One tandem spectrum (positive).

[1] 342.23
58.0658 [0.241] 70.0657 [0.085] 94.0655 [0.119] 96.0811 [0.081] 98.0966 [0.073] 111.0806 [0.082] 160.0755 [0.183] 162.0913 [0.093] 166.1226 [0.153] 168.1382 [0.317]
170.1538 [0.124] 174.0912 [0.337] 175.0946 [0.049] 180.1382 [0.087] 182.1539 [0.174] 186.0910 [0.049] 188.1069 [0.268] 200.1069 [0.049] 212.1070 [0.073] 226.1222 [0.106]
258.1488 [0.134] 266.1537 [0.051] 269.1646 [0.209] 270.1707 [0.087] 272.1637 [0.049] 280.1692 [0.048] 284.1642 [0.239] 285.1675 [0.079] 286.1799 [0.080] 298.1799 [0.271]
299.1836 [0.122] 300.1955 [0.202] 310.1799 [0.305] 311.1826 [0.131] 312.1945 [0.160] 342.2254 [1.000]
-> Small ions: 166.1226 C10H16NO+, 94.0655 C6H8N+, 58.0658 C3H8N+. Retention 2.4 min.

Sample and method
Species: Euphorbiaceae
Acquired on: Q-Exactive Plus
Preparation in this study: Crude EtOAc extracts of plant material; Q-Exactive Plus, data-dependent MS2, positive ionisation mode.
Setting: New Caledonia
Extract: ethyl acetate
Material: plant crude extract
Method: Q-Exactive Plus, ddMS2, positive mode
Project: New Caledonian Euphorbiaceae part1
Repository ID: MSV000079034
